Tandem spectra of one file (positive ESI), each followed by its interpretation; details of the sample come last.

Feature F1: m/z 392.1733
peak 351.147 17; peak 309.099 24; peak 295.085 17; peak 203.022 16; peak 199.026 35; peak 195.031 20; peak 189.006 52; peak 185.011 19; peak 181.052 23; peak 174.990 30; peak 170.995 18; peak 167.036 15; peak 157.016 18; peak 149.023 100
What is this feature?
Likely metal adduct ion. Retention 363 s.

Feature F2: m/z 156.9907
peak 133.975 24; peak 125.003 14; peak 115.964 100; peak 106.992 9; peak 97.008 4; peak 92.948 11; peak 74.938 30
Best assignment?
Likely inorganic or metal-containing ion. This scan alone may not settle the call. Retention 356 s.

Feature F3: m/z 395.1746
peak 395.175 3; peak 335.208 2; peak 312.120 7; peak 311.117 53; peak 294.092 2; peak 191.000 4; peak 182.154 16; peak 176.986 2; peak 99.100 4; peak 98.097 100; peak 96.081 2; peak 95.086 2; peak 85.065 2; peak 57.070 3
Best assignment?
Small ions: 98.097 C6H12N+. No confident formula. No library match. Retention 364 s.

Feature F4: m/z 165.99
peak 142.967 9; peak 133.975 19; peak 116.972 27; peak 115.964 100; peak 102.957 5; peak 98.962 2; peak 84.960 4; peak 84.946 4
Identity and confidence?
Likely inorganic or metal-containing ion. Retention 366 s.

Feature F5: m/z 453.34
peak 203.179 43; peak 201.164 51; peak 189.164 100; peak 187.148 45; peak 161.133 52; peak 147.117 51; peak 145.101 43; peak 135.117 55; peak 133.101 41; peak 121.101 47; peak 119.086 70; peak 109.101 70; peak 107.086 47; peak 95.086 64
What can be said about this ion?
Small ions: 161.133 C12H17+, 147.117 C11H15+, 145.101 C11H13+, 135.117 C10H15+, 133.101 C10H13+, 119.086 C9H11+, 109.101 C8H13+, 107.086 C8H11+, 95.086 C7H11+. No confident formula. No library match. Retention 354 s.

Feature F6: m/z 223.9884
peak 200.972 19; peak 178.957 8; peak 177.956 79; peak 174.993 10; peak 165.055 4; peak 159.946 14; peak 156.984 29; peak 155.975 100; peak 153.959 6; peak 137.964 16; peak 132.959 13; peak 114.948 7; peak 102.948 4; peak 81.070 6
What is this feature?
Likely inorganic or metal-containing ion. Retention 361 s.

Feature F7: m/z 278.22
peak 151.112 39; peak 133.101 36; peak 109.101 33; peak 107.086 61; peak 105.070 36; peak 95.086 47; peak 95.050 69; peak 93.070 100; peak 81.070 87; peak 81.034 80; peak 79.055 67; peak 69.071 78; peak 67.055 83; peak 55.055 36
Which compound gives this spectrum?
Tentative composition C18H29O2+. The selected precursor is its M+1 isotope peak. Retention 357 s.

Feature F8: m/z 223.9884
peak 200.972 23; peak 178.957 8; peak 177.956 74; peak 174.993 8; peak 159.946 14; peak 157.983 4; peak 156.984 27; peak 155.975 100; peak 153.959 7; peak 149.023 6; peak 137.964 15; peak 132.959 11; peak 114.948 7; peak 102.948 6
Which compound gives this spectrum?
Likely inorganic or metal-containing ion. Retention 365 s.

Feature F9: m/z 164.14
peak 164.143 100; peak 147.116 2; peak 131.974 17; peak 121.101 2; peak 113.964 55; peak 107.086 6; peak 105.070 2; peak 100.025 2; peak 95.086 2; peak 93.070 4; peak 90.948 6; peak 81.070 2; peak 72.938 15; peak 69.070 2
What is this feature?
No confident formula. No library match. Retention 356 s.

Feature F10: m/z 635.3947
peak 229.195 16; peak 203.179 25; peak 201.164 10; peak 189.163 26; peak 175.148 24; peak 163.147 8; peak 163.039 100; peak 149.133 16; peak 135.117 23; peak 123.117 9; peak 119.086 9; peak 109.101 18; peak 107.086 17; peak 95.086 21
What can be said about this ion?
Small ions: 149.133 C11H17+, 135.117 C10H15+, 123.117 C9H15+, 119.086 C9H11+, 109.101 C8H13+, 107.086 C8H11+, 95.086 C7H11+. No confident formula. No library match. Retention 361 s.

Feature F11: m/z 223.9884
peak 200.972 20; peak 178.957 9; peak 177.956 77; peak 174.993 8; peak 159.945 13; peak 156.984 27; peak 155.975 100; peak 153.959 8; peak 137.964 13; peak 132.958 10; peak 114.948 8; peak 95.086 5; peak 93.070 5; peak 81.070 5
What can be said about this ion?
Likely inorganic or metal-containing ion. Retention 354 s.

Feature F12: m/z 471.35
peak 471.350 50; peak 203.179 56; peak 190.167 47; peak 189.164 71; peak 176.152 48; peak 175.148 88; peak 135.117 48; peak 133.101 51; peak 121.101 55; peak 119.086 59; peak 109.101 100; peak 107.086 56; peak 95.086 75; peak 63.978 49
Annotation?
Small ions: 135.117 C10H15+, 133.101 C10H13+, 119.086 C9H11+, 109.101 C8H13+, 107.086 C8H11+, 95.086 C7H11+. No confident formula. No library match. Retention 360 s.

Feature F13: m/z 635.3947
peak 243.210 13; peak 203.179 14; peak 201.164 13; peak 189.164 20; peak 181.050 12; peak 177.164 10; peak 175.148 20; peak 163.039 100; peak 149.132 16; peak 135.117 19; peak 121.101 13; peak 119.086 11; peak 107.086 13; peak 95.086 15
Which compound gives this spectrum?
Small ions: 149.132 C11H17+, 135.117 C10H15+, 119.086 C9H11+, 107.086 C8H11+, 95.086 C7H11+. No confident formula. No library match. Retention 365 s.

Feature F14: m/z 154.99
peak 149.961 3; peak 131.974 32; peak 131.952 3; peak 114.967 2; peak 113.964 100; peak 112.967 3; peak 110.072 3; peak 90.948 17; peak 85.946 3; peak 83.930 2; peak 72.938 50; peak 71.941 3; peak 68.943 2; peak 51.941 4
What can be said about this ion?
Likely inorganic or metal-containing ion. Retention 364 s.

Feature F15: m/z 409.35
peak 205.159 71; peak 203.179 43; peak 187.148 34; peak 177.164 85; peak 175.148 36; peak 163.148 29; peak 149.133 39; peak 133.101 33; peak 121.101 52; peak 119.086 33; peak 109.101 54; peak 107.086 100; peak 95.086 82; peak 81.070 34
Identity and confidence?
Small ions: 163.148 C12H19+, 149.133 C11H17+, 133.101 C10H13+, 119.086 C9H11+, 109.101 C8H13+, 107.086 C8H11+, 95.086 C7H11+, 81.070 C6H9+. No confident formula. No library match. Retention 354 s.

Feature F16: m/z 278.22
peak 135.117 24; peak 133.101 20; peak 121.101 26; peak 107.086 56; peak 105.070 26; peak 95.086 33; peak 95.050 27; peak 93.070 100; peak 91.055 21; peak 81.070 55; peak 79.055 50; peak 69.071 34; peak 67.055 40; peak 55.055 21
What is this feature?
Tentative composition C18H29O2+. The selected precursor is its M+1 isotope peak. Retention 364 s.

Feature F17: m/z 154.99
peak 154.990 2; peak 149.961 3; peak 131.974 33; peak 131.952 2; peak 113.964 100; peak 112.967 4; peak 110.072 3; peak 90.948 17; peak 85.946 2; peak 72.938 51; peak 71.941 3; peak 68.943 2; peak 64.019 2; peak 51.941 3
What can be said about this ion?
Likely inorganic or metal-containing ion. Retention 359 s.

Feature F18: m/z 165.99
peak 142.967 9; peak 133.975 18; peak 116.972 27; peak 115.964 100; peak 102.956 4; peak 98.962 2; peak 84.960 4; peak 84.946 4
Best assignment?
Likely inorganic or metal-containing ion. Retention 362 s.

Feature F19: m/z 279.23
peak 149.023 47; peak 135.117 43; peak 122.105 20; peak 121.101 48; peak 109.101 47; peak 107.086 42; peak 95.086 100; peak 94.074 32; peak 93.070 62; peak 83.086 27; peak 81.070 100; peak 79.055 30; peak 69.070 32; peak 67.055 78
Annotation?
Small ions: 135.117 C10H15+, 83.086 C6H11+, 79.055 C6H7+, 69.070 C5H9+, 67.055 C5H7+. No confident formula. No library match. Retention 355 s.

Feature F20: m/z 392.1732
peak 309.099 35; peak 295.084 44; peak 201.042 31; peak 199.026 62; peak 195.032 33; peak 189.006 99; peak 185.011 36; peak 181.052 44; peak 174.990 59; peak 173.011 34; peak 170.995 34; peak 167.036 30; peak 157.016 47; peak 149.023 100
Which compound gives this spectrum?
Likely metal adduct ion. Retention 357 s.

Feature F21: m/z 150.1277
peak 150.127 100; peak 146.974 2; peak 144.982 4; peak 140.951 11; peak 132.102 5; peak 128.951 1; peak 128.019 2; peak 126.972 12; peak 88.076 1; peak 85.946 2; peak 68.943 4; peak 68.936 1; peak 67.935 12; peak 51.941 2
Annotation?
No confident formula. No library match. Retention 356 s.

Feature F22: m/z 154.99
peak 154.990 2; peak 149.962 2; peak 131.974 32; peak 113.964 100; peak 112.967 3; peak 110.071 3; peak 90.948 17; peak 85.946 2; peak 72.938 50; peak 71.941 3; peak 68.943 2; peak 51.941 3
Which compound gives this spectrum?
Likely inorganic or metal-containing ion. Retention 355 s.

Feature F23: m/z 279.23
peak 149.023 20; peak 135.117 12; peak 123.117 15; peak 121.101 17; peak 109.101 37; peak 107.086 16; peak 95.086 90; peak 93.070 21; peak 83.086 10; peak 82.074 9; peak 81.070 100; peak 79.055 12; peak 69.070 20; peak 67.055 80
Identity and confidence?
Small ions: 135.117 C10H15+, 123.117 C9H15+, 83.086 C6H11+, 79.055 C6H7+, 69.070 C5H9+, 67.055 C5H7+. No confident formula. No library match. Retention 360 s.

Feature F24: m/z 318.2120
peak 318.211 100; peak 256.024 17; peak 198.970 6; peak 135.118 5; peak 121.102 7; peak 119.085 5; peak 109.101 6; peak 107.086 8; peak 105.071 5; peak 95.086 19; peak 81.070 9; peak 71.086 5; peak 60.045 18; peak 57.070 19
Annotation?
Tentative composition C18H30NaO3+. The selected precursor is its M+1 isotope peak. Retention 363 s.

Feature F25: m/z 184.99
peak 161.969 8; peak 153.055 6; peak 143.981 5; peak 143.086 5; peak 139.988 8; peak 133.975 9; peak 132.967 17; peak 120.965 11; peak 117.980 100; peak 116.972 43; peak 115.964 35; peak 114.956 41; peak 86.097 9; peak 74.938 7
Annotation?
Likely inorganic or metal-containing ion. Retention 365 s.

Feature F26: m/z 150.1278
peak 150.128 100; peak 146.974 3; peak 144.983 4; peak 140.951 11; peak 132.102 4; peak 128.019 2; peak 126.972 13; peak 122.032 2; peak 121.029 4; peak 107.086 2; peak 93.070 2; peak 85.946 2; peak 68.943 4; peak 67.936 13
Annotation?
Small ions: 107.086 C8H11+, 93.070 C7H9+. No confident formula. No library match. Retention 363 s.

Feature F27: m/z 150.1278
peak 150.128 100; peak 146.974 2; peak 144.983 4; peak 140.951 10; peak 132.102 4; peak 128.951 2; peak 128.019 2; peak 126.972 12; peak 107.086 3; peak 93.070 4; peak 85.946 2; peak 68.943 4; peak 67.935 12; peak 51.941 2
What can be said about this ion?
Small ions: 107.086 C8H11+, 93.070 C7H9+. No confident formula. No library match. Retention 359 s.

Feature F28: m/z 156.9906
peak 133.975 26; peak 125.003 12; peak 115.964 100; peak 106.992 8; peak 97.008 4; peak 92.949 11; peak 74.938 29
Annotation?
Likely inorganic or metal-containing ion. This scan alone may not settle the call. Retention 363 s.

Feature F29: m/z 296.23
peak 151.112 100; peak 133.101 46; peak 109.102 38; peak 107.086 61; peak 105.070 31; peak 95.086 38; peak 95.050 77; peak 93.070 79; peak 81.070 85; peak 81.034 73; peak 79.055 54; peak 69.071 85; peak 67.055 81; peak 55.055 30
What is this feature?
Tentatively the lipid FA 18:3;O (C18H30O3, [M+H]+). The selected precursor is its M+1 isotope peak. Retention 357 s.

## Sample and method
Sample origin: Euphorbiaceae
Mass spectrometer: Q-Exactive Plus
Preparation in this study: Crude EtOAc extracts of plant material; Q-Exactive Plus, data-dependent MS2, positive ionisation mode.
Method: Q-Exactive Plus, ddMS2, positive mode
Extract: ethyl acetate
Material: plant crude extract
Setting: New Caledonia
Study: New Caledonian Euphorbiaceae part1
Repository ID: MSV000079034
